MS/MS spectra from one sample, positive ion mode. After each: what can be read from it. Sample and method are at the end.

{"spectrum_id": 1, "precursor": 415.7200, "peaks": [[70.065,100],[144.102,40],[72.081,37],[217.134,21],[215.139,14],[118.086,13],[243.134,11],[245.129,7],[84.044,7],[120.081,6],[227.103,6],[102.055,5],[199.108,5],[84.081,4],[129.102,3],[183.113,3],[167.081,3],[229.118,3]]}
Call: Fragments with one fitting formula: 120.081 C8H10N+, 118.086 C5H12NO2+, 102.055 C4H8NO2+, 84.044 C4H6NO+, 72.081 C4H10N+, 70.065 C4H8N+. Possible markers: 70.065 (proline immonium). No confident formula. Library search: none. RT = 5.1 min

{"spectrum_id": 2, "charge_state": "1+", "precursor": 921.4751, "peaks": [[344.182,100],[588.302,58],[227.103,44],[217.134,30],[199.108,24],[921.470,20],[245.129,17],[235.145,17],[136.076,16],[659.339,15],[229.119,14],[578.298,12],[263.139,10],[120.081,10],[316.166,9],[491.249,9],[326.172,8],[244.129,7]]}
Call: Fragments with one fitting formula: 136.076 C8H10NO+, 120.081 C8H10N+. Possible markers: 136.076 (tyrosine immonium). No confident formula. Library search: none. RT = 5.0 min

{"spectrum_id": 3, "charge_state": "1+", "precursor": 983.5566, "peaks": [[785.425,100],[583.329,42],[781.467,30],[455.270,24],[983.552,24,"precursor"],[342.185,23],[120.082,16,"C8H10N+"],[245.131,15],[427.276,12],[217.135,12],[472.297,11],[682.398,9],[212.105,8],[486.274,8],[555.332,8],[358.216,7],[653.407,6],[203.104,6,"C9H11N6+"]]}
Call: Likely formula C24H37N5O6 ([2M+H]+, ion C48H75N10O12+). Another ion of the same compound would help confirm this. RT = 4.9 min

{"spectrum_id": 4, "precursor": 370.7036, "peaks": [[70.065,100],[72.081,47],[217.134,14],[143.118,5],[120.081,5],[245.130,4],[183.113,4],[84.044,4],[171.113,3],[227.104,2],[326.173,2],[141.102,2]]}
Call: Fragments with one fitting formula: 143.118 C7H15N2O+, 72.081 C4H10N+, 70.065 C4H8N+. Possible markers: 70.065 (proline immonium). No confident formula. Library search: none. RT = 4.7 min

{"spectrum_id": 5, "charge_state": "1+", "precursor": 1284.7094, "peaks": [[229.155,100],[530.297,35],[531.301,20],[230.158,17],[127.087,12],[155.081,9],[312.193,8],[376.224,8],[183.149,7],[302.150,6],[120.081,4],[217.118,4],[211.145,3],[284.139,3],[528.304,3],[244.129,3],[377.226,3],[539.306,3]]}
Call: Fragments with one fitting formula: 155.081 C7H11N2O2+, 127.087 C6H11N2O+. No confident formula. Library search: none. RT = 4.9 min

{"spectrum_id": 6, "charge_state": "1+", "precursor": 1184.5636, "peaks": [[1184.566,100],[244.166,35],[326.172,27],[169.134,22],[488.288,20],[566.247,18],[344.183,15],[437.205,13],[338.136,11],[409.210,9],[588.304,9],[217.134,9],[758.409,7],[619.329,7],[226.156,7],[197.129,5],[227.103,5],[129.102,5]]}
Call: Fragments with one fitting formula: 169.134 C9H17N2O+, 129.102 C6H13N2O+. No confident formula. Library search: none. RT = 4.7 min

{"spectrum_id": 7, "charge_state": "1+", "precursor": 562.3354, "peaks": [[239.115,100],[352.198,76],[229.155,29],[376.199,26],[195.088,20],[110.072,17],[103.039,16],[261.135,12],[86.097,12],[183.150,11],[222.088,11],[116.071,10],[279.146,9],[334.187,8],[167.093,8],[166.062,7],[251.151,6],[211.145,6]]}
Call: Fragments with one fitting formula: 116.071 C5H10NO2+, 103.039 C4H7O3+, 86.097 C5H12N+. No confident formula. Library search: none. RT = 4.9 min

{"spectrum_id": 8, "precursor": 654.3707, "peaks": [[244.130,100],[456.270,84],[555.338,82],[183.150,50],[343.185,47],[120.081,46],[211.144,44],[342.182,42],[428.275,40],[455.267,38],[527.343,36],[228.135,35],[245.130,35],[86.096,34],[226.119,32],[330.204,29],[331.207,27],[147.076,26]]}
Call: Fragments with one fitting formula: 147.076 C5H11N2O3+, 120.081 C8H10N+, 86.096 C5H12N+. Possible markers: 120.081 (phenylalanine immonium), 86.096 (leucine or isoleucine immonium). No confident formula. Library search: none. RT = 5.0 min

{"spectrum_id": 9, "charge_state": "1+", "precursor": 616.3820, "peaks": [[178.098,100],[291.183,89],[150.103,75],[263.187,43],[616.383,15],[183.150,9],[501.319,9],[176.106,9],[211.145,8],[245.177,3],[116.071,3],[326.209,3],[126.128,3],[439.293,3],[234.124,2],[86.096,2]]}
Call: Fragments with one fitting formula: 150.103 C8H12N3+. Tentative formulas, best first: C30H54N3O10+ (score 0.09, explains 95%). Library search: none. RT = 5.0 min

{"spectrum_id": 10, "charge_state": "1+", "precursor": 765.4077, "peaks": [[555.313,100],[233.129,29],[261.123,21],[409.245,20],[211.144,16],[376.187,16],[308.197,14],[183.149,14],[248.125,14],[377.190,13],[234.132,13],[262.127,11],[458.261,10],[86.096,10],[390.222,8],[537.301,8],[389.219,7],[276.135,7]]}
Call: Fragments with one fitting formula: 86.096 C5H12N+. No confident formula. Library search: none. RT = 4.9 min

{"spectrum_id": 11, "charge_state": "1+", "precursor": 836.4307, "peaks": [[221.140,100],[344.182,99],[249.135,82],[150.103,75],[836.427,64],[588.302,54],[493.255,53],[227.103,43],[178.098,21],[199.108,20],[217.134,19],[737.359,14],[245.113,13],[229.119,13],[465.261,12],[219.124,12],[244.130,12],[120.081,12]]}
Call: Fragments with one fitting formula: 150.103 C8H12N3+, 120.081 C8H10N+. No confident formula. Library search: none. RT = 5.2 min

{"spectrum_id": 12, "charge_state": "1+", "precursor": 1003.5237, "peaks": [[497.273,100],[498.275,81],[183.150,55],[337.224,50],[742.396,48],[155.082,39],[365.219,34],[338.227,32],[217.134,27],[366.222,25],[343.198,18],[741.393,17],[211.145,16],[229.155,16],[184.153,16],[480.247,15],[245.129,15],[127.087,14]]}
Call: Fragments with one fitting formula: 155.082 C7H11N2O2+, 127.087 C6H11N2O+. No confident formula. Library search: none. RT = 4.9 min

{"spectrum_id": 13, "charge_state": "1+", "precursor": 1105.5676, "peaks": [[1105.580,100,"precursor"],[730.387,74],[852.482,63],[713.361,58],[617.305,47],[599.307,43],[233.129,37,"C13H17N2O2+"],[357.152,34],[183.150,29,"C10H19N2O+"],[600.279,29],[990.505,28],[261.124,27,"C14H17N2O3+"],[696.336,27],[504.223,25],[489.270,22],[583.251,22],[337.224,21,"C17H29N4O3+"],[390.179,21]]}
Call: Likely formula C53H76N12O14 ([M+H]+, ion C53H77N12O14+). RT = 5.0 min

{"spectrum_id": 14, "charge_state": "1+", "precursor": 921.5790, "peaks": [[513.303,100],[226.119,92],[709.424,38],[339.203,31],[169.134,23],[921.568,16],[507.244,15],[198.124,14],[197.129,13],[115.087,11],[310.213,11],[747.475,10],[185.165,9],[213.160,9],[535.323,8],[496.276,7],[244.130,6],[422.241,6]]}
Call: Fragments with one fitting formula: 169.134 C9H17N2O+, 115.087 C5H11N2O+. No confident formula. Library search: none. RT = 5.2 min

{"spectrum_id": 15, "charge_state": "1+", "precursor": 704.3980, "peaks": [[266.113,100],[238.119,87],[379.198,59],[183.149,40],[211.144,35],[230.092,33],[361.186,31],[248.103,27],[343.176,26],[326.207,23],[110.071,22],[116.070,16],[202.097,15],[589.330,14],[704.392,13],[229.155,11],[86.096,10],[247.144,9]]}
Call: Fragments with one fitting formula: 116.070 C5H10NO2+, 110.071 C5H8N3+, 86.096 C5H12N+. Possible markers: 110.071 (histidine immonium). No confident formula. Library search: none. RT = 5.3 min

{"spectrum_id": 16, "charge_state": "1+", "precursor": 1228.6362, "peaks": [[1228.633,100,"precursor"],[722.383,96],[229.155,61,"C11H21N2O3+"],[337.224,55,"C17H29N4O3+"],[358.172,55],[966.504,50],[365.219,37],[183.149,36,"C10H19N2O+"],[871.470,32],[155.081,25,"C7H11N2O2+"],[530.298,21],[212.103,20,"C9H14N3O3+"],[217.134,20,"C13H17N2O+"],[699.409,20],[609.340,17],[230.158,14],[252.135,13,"C12H18N3O3+"],[127.086,13,"C6H11N2O+"]]}
Call: Ion formula probably C60H86N13O15+. Another ion of the same compound would help confirm this. RT = 4.8 min

{"spectrum_id": 17, "precursor": 1374.7310, "peaks": [[344.182,100],[229.155,81,"C11H21N2O3+"],[588.303,71],[845.439,62],[227.103,40],[530.297,36],[217.134,25,"C13H17N2O+"],[199.108,20],[659.340,15],[127.086,12,"C6H11N2O+"],[502.266,12],[531.300,12],[245.128,11],[229.118,11],[230.158,10],[120.081,8,"C8H10N+"],[155.081,8,"C7H11N2O2+"],[183.149,7,"C10H19N2O+"]]}
Call: Ion formula probably C71H100N13O13S+. RT = 4.8 min

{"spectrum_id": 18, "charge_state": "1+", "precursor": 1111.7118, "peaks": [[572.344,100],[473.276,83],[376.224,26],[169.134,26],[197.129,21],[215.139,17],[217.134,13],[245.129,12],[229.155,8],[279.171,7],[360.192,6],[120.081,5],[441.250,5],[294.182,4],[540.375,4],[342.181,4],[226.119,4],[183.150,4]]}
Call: Fragments with one fitting formula: 169.134 C9H17N2O+, 120.081 C8H10N+. No confident formula. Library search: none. RT = 5.1 min

{"spectrum_id": 19, "charge_state": "1+", "precursor": 730.4138, "peaks": [[183.149,100,"C10H19N2O+"],[429.271,66,"C20H37N4O6+"],[211.144,64,"C11H19N2O2+"],[532.302,53,"C28H42N3O7+ loss of C8H14N4O2"],[531.300,35],[127.087,34,"C6H11N2O+"],[217.134,33,"C13H17N2O+"],[120.081,26,"C8H10N+"],[155.082,25,"C7H11N2O2+"],[86.096,24,"C5H12N+"],[324.228,23,"C17H30N3O3+"],[245.129,22,"C14H17N2O2+"],[625.369,21],[284.140,17,"C16H18N3O2+"],[512.286,17],[302.150,15,"C16H20N3O3+"],[730.404,14],[219.134,13,"C9H19N2O4+"]]}
Call: Likely formula C36H55N7O9 ([M+H]+, ion C36H56N7O9+). Class: Polypeptides. RT = 5.1 min

{"spectrum_id": 20, "charge_state": "1+", "precursor": 992.4855, "peaks": [[357.152,100],[504.219,85],[617.302,84],[233.129,59,"C13H17N2O2+"],[261.124,45,"C14H17N2O3+"],[600.276,44],[229.094,40],[376.187,37],[340.125,35],[229.155,31,"C11H21N2O3+"],[583.250,27],[323.099,26],[212.067,25,"C8H10N3O4+"],[489.268,23],[487.193,22],[555.313,20],[877.415,19],[101.071,18,"C4H9N2O+"]]}
Call: Likely formula C47H65N11O13 ([M+H]+, ion C47H66N11O13+). RT = 4.8 min

{"spectrum_id": 21, "charge_state": "1+", "precursor": 244.1295, "peaks": [[70.065,100,"C4H8N+ loss of C6H10N2O4"],[130.050,15,"C5H8NO3+ loss of C5H10N2O"],[147.077,11,"C5H11N2O3+ loss of C5H7NO"],[84.044,7,"C4H6NO+ loss of C6H12N2O3"]]}
Call: Likely Pro-Gln, NC(=O)CCC(NC(=O)C1CCCN1)C(=O)O or a close isomer (C10H17N3O4, [M+H]+). Class: Carboxylic acids and derivatives. RT = 4.8 min.
Possible structures for C10H17N3O4 [M+H]+ (probability): Pro-Gln, NC(=O)CCC(NC(=O)C1CCCN1)C(=O)O 0.41; something else 0.59

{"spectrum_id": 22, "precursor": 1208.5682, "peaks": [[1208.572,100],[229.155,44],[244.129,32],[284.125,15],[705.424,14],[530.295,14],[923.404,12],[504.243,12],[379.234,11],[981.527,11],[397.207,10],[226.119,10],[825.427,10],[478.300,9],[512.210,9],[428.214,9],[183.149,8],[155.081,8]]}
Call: Fragments with one fitting formula: 155.081 C7H11N2O2+. No confident formula. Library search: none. RT = 4.9 min

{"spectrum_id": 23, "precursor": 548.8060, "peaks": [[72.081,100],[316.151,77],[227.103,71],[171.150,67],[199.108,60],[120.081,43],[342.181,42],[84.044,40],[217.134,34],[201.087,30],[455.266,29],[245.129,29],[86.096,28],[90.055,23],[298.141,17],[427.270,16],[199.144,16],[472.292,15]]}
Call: Fragments with one fitting formula: 171.150 C9H19N2O+, 120.081 C8H10N+, 90.055 C3H8NO2+, 86.096 C5H12N+, 84.044 C4H6NO+, 72.081 C4H10N+. Possible markers: 120.081 (phenylalanine immonium), 86.096 (leucine or isoleucine immonium), 84.044 (glutamate or glutamine fragment). No confident formula. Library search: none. RT = 5.1 min

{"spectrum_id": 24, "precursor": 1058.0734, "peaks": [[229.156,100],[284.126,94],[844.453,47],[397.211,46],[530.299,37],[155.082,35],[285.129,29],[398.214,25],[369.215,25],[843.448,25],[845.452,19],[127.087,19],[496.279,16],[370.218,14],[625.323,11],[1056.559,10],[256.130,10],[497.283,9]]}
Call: Fragments with one fitting formula: 155.082 C7H11N2O2+, 127.087 C6H11N2O+. No confident formula. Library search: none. RT = 4.8 min

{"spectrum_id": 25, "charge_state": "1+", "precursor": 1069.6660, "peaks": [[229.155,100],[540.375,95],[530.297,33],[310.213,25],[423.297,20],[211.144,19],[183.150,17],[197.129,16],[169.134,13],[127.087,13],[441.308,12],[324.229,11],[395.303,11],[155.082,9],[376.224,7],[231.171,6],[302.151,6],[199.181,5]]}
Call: Fragments with one fitting formula: 169.134 C9H17N2O+, 155.082 C7H11N2O2+, 127.087 C6H11N2O+. No confident formula. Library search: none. RT = 4.8 min

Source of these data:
Sample origin: Escherichia coli
Mass spectrometer: Orbitrap ID-X
Study design: Lasso peptide biosynthetic gene clusters were expressed in heterologous hosts (Burkholderia, Escherichia coli, Streptomyces coelicolor). Cultures were grown in different media and extracted with several methods, with empty-vector strains as controls.
Sample metadata: extract: XAD resin; method: Orbitrap ID-X LC-MS/MS; medium: LB
Study: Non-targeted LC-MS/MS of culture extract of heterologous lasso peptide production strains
